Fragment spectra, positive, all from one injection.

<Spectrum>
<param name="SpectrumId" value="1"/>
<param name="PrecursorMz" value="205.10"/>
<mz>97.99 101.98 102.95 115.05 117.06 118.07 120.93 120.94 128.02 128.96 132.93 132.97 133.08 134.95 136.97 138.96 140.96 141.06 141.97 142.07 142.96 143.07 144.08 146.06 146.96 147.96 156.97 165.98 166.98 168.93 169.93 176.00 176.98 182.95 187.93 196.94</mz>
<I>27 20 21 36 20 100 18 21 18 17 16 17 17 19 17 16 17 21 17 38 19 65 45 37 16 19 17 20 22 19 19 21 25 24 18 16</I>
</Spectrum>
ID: Ion formula probably C11H13N2O2+. Retention 80 s.

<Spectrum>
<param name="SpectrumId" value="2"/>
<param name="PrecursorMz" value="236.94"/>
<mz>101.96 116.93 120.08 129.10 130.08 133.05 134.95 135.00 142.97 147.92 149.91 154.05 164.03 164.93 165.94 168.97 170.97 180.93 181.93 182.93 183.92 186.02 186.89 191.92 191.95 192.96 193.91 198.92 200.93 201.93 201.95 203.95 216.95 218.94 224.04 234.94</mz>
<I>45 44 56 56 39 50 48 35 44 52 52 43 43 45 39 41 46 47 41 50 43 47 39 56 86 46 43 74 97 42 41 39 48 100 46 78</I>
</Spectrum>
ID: Reads as inorganic or metal-containing ion. Retention 81 s.

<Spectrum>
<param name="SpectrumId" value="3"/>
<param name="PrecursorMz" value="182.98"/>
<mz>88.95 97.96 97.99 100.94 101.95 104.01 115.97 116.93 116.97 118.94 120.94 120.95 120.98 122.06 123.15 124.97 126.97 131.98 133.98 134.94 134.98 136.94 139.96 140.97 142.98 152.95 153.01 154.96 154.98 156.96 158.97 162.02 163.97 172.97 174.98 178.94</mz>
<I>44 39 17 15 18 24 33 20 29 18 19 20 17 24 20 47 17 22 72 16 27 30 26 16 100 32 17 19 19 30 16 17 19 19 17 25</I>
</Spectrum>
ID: Reads as inorganic or metal-containing ion. Retention 81 s.

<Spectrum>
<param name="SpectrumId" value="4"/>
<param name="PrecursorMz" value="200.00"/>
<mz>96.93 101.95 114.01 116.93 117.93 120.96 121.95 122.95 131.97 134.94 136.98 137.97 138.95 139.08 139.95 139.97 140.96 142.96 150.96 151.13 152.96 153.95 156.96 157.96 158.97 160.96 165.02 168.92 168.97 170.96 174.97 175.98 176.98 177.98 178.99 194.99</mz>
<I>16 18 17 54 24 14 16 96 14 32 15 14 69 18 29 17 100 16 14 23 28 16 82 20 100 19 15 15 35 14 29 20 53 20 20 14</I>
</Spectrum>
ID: Reads as inorganic or metal-containing ion. Retention 82 s.

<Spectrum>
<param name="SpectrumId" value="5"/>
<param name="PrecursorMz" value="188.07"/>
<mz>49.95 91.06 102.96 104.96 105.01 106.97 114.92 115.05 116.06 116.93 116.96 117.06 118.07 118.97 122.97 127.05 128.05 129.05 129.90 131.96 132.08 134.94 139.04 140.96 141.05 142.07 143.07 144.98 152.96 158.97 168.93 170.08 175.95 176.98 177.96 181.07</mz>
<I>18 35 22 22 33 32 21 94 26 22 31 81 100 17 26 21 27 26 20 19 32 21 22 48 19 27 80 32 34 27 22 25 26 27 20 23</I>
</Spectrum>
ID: Ion formula probably C11H10NO2+. Retention 83 s.

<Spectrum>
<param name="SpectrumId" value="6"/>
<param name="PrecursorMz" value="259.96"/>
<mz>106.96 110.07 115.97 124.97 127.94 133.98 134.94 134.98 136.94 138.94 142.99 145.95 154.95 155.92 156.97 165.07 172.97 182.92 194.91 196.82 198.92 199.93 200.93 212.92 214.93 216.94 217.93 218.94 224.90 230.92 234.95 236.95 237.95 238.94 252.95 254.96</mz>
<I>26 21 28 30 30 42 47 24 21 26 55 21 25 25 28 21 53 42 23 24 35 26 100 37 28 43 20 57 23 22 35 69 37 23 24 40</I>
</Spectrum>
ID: Ion formula probably C7H9Cl3NO3+. Retention 85 s.

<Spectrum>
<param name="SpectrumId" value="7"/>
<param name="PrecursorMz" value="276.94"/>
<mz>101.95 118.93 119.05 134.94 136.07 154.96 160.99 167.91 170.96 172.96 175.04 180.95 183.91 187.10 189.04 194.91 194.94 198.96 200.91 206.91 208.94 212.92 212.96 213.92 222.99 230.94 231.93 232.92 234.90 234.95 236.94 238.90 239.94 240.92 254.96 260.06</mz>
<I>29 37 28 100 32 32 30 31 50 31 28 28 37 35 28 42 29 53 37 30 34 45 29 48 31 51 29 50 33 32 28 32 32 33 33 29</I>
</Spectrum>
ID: Reads as inorganic or metal-containing ion. Retention 89 s.

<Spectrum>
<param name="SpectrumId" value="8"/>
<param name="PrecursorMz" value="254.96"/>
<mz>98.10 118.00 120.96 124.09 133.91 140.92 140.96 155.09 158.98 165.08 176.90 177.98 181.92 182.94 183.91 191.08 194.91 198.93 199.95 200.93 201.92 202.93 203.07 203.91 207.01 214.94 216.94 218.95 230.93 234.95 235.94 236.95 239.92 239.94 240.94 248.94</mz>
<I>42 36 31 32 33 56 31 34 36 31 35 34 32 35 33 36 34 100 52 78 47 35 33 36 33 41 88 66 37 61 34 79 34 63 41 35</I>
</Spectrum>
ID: Reads as inorganic or metal-containing ion. Retention 90 s.

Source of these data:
Organism or sample type: Homo sapiens
Mass spectrometer: maXis
Preparation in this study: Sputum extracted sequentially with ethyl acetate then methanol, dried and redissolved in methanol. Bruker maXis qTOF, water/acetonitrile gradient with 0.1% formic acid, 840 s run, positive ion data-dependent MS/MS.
Extract: ethyl acetate then methanol
Material: sputum
Clinical group: cystic fibrosis
Method: Bruker maXis qTOF, positive mode, LC-MS/MS
Dataset: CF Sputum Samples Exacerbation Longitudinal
Tags: cystic fibrosis, sputum
